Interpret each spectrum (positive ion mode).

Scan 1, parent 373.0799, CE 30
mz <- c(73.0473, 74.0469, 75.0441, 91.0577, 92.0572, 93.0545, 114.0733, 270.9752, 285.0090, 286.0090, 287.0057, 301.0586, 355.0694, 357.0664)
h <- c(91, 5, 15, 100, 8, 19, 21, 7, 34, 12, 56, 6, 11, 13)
Reads as siloxane background ion. The spectrum may be mixed. Retention time: 3.7 min.

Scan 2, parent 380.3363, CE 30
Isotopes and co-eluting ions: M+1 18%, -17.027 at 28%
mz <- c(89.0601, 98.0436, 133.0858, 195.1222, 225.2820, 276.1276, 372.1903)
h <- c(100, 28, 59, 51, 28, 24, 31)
label <- c(NA, NA, NA, "C8H19O5+", NA, NA, NA)
[M+NH4]+ of C20H42O5; probably 3,6,9,12-Tetraoxatetracosan-1-ol, CCCCCCCCCCCCOCCOCCOCCOCCO or a near isomer. Likely class: Organooxygen compounds. Retention time: 3.7 min.
Structure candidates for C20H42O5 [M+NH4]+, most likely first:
- 0.32 3,6,9,12-Tetraoxatetracosan-1-ol, CCCCCCCCCCCCOCCOCCOCCOCCO
- 0.09 2-[2-[2-(2-dodecan-2-yloxyethoxy)ethoxy]ethoxy]ethanol, CCCCCCCCCCC(C)OCCOCCOCCOCCO
- 0.06 2-[2-[2-(2-dodecan-3-yloxyethoxy)ethoxy]ethoxy]ethanol, CCCCCCCCCC(CC)OCCOCCOCCOCCO
- 0.53 none of these

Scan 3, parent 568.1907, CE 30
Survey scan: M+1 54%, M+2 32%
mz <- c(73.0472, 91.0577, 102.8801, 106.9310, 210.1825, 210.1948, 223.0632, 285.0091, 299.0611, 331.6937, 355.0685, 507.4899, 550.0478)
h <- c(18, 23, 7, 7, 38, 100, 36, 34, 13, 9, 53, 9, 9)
Reads as siloxane background ion. Retention time: 3.7 min.

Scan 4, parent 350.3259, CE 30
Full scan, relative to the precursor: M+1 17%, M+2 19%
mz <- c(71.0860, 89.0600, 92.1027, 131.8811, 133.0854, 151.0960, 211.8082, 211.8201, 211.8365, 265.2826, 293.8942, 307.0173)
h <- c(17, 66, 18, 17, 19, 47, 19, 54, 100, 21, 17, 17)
Ion C19H44NO4+, likely [M+NH4]+ of C19H40O4; structure open. Some main peaks are unassigned, so the spectrum may be mixed. Retention time: 3.7 min.

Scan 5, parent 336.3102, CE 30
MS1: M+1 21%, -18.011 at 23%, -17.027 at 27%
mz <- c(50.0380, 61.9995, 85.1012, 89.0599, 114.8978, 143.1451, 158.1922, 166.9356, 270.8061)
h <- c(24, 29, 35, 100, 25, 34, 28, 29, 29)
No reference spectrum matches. Formula: undetermined. By mass alone: 89.0599 C4H9O2+, 85.1012 C6H13+. Retention time: 3.7 min.

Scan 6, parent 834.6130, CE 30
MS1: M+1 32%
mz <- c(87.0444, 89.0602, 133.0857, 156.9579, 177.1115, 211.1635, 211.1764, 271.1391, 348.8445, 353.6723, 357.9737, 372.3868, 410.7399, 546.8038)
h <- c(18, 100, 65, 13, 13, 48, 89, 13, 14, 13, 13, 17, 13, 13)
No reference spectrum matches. Formula: undetermined. By mass alone: 133.0857 C6H13O3+, 89.0602 C4H9O2+, 87.0444 C4H7O2+. Retention time: 3.7 min.

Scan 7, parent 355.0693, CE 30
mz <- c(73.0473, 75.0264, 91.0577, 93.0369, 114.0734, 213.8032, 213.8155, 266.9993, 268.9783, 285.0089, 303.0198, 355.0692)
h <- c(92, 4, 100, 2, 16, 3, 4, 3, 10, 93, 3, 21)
Reads as siloxane background ion. Retention time: 3.7 min.

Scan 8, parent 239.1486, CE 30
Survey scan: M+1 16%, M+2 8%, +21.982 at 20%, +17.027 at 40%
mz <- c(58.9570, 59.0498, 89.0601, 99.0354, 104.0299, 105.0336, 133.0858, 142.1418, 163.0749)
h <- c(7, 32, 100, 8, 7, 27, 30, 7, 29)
label <- c(NA, "C3H7O+", "C4H9O2+", NA, NA, "C7H5O+", "C6H13O3+", NA, NA)
Tentatively pentaethylene glycol, OCCOCCOCCOCCOCCO or a related isomer (C10H22O6, [M+H]+). Retention time: 3.7 min.
Structure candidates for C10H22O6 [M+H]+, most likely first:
- 0.26 pentaethylene glycol, OCCOCCOCCOCCOCCO
- 0.74 none of these

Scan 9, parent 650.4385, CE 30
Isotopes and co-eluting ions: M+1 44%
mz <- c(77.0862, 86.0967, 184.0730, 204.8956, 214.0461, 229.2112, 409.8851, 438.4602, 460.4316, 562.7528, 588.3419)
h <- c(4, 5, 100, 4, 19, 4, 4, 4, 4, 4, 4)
label <- c(NA, "C5H12N+", "C5H15NO4P+", NA, NA, NA, NA, NA, NA, NA, NA)
A weak lead: PC 25:1;O, C33H64NO9P, [M+H]+. Retention time: 3.7 min.

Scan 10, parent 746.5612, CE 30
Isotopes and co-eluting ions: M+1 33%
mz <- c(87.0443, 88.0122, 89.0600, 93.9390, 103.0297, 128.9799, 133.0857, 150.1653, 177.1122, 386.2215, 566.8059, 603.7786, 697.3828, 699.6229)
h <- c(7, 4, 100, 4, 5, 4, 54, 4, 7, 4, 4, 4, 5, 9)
label <- c("C4H7O2+", NA, "C4H9O2+", NA, NA, NA, "C6H13O3+", NA, "C8H17O4+", NA, NA, NA, NA, NA)
Tentatively CCCCCCCCCCCCCOCCOCCOCCOCCOCCOCCOCCOCCOCCOCCOCCOCCO or a related isomer (C37H76O13, [M+NH4]+). Retention time: 3.7 min.
Structure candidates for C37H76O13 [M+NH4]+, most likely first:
- 0.40 CCCCCCCCCCCCCOCCOCCOCCOCCOCCOCCOCCOCCOCCOCCOCCOCCO
- 0.04 CC(C)CCCCCCCCCCOCCOCCOCCOCCOCCOCCOCCOCCOCCOCCOCCOCCO
- 0.56 none of these

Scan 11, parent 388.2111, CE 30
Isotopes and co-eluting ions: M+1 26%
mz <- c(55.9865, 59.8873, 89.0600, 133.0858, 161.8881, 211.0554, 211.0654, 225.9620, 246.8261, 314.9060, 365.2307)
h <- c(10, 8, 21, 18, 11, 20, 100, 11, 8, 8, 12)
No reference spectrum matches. Formula: undetermined. By mass alone: 133.0858 C6H13O3+, 89.0600 C4H9O2+. Retention time: 3.7 min.

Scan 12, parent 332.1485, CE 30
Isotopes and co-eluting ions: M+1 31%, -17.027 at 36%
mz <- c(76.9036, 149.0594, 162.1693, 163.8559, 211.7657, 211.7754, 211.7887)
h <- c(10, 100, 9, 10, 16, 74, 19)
Ion formula probably C18H22NO5+. Retention time: 3.8 min.

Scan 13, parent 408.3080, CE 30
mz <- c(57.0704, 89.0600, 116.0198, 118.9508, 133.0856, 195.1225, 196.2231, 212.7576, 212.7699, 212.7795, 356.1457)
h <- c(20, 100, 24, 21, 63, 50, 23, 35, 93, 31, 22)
Ion formula probably C22H43NNaO4+. Some main peaks are unassigned, so the spectrum may be mixed. The spectrum may be mixed. Retention time: 3.8 min.

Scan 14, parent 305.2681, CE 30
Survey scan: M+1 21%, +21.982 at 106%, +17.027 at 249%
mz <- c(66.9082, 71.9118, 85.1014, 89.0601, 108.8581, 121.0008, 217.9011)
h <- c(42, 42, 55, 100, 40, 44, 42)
Ion formula probably C17H37O4+. This scan alone may not settle the call. Some main peaks are unassigned, so the spectrum may be mixed. Retention time: 3.8 min.

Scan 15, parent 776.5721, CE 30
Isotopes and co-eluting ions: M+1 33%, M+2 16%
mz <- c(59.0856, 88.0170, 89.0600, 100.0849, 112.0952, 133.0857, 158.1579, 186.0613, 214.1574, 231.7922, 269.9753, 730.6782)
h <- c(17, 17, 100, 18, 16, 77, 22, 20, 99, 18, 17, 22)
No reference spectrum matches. Formula: undetermined. By mass alone: 133.0857 C6H13O3+, 89.0600 C4H9O2+, 59.0856 C4H11+. Retention time: 3.8 min.

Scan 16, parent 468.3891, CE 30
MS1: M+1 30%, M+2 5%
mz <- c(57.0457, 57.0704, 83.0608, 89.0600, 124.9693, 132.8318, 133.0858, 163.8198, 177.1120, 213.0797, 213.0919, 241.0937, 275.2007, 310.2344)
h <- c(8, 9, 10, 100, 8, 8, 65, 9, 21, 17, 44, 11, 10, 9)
label <- c(NA, "C4H9+", NA, NA, NA, NA, NA, NA, NA, NA, NA, NA, NA, NA)
Ion C24H54NO7+, likely [M+NH4]+ of C24H50O7; structure open. Likely class: Organooxygen compounds. This scan alone may not settle the call. Retention time: 3.8 min.
Structure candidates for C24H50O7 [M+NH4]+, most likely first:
- 0.10 Hexaethylene glycol monododecyl ether, CCCCCCCCCCCCOCCOCCOCCOCCOCCOCCO
- 0.07 CCCCCCCCCCC(C)OCCOCCOCCOCCOCCOCCO (in silico)
- 0.03 CC(C)CC(C)CC(CC(C)C)OCCOCCOCCOCCOCCOCCO
- 0.80 none of these

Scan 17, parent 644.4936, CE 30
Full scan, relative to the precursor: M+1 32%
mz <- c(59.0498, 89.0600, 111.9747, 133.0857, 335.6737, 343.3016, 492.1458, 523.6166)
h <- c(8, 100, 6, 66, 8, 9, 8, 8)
label <- c("C3H7O+", "C4H9O2+", NA, "C6H13O3+", NA, NA, NA, NA)
Tentatively CCCCCCCCCCCCOCCOCCOCCOCCOCCOCCOCCOCCOCCOCCO or a related isomer (C32H66O11, [M+NH4]+). Likely class: Organooxygen compounds. Retention time: 3.8 min.
Structure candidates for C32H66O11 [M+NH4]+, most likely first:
- 0.23 CCCCCCCCCCCCOCCOCCOCCOCCOCCOCCOCCOCCOCCOCCO
- 0.04 CCCCCCCCCCCCC(O)COCCOCCOCCOCCOCCOCCOCCOCCOCCO
- 0.03 CCCCCCCCCCOCC(C)OCC(C)OCCOCCOCCOCCOCCOCCOCCOCCO (in silico)
- 0.70 none of these

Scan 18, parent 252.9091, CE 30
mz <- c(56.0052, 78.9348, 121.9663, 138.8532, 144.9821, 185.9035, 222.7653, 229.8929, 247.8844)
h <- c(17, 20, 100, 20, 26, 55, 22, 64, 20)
Reads as inorganic or metal-containing ion. Retention time: 3.8 min.

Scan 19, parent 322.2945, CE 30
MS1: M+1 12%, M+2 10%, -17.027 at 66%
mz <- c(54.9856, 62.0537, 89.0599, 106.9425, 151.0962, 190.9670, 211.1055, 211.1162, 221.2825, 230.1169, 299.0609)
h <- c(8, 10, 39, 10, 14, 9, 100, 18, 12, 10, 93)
Ion formula probably C17H40NO4+. The call may need more than this one scan. Some main peaks are unassigned, so the spectrum may be mixed. Retention time: 3.8 min.

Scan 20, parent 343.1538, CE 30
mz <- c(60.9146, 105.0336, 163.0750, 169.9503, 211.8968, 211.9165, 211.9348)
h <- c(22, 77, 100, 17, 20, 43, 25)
label <- c(NA, "C7H5O+", "C10H11O2+", NA, NA, NA, NA)
Ion C20H23O5+, likely [M+H]+ of C20H22O5; structure open. The spectrum may be mixed. Retention time: 3.8 min.
Structure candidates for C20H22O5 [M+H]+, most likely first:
- 0.27 Di(propylene glycol) dibenzoate, CC(COCC(C)OC(=O)c1ccccc1)OC(=O)c1ccccc1
- 0.13 2-(2-benzoyloxypropoxy)propyl benzoate, CC(COC(=O)c1ccccc1)OCC(C)OC(=O)c1ccccc1
- 0.10 3-(3-benzoyloxypropoxy)propyl benzoate, O=C(OCCCOCCCOC(=O)c1ccccc1)c1ccccc1
- 0.50 none of these

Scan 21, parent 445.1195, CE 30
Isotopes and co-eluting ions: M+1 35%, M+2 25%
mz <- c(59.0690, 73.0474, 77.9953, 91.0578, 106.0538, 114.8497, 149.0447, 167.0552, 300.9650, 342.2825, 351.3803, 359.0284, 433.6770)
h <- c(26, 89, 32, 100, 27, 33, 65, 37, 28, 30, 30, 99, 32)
Tentatively alacepril, CC(=O)SCC(C)C(=O)N1CCCC1C(=O)NC(Cc1ccccc1)C(=O)O or a related isomer (C20H26N2O5S, [M+K]+). Some main peaks are unassigned, so the spectrum may be mixed. Retention time: 3.8 min.

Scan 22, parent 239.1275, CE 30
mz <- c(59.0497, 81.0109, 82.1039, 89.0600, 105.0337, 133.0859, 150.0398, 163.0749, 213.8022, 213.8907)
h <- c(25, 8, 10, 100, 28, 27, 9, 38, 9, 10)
label <- c("C3H7O+", NA, NA, "C4H9O2+", "C7H5O+", "C6H13O3+", NA, "C10H11O2+ (loss of C3H8O2)", NA, NA)
Ion C13H19O4+, likely [M+H]+ of C13H18O4; structure open. Likely class: Benzene and substituted derivatives. This scan alone may not settle the call. The spectrum may be mixed. Retention time: 3.8 min.

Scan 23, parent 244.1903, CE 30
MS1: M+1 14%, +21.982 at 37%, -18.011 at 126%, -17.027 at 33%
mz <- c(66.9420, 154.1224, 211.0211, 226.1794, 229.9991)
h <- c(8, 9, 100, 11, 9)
Ion formula probably C13H26NO3+. Some main peaks are unassigned, so the spectrum may be mixed. Retention time: 3.8 min.

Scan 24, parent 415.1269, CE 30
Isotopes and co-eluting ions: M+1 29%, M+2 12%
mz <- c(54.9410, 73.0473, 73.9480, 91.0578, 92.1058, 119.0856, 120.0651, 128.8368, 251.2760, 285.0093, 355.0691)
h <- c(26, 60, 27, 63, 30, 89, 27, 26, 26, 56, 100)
Reads as siloxane background ion. Retention time: 3.8 min.

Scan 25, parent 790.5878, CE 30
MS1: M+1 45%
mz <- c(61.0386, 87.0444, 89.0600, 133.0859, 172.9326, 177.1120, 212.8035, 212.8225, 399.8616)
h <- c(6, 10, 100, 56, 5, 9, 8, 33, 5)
label <- c(NA, "C4H7O2+", "C4H9O2+", "C6H13O3+", NA, "C8H17O4+", NA, NA, NA)
Ion formula probably C39H84NO14+. Retention time: 3.8 min.
Structure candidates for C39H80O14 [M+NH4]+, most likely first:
- 0.31 CCCCCCCCCCCCCOCCOCCOCCOCCOCCOCCOCCOCCOCCOCCOCCOCCOCCO
- 0.69 none of these

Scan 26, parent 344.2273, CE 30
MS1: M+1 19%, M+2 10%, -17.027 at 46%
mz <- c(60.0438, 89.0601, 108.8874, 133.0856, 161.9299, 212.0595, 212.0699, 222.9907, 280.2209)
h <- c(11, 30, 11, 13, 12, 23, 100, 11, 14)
Ion formula probably C14H34NO8+. Some main peaks are unassigned, so the spectrum may be mixed. Retention time: 3.8 min.

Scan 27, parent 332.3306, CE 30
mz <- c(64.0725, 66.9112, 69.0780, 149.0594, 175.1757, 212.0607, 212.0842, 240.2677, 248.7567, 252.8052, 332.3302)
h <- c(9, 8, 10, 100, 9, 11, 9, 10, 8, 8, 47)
Ion formula probably C23H42N+. Some main peaks are unassigned, so the spectrum may be mixed. The spectrum may be mixed. Retention time: 3.8 min.

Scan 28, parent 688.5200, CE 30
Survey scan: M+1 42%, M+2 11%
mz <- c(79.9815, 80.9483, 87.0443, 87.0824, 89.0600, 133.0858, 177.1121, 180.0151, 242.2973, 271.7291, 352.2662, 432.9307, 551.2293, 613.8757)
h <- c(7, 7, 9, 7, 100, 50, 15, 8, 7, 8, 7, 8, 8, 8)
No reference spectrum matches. Formula: undetermined. By mass alone: 133.0858 C6H13O3+, 89.0600 C4H9O2+, 87.0443 C4H7O2+. Retention time: 3.8 min.

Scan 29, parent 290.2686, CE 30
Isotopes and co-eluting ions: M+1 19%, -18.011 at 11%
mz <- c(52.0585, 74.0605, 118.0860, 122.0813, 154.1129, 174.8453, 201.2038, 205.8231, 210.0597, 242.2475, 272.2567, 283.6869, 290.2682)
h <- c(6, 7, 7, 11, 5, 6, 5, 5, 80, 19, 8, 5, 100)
Ion formula probably C16H36NO3+. Retention time: 3.8 min.

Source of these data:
MS platform: Thermo Q Exactive HF-X Orbitrap
Preparation in this study: Plasma fractionated by FPLC (Superose 6); lipids extracted with MTBE/methanol/water with SPLASH internal standard; reversed-phase C30 LC-MS, Q Exactive HF-X, polarity switching, 200-1400 m/z.
Sample metadata: run type: pooled QC; method: reversed phase C30, polarity switching; material: Blood (plasma); sec fraction: QC Pool; sample source: Plasma VLDL Fraction
Study: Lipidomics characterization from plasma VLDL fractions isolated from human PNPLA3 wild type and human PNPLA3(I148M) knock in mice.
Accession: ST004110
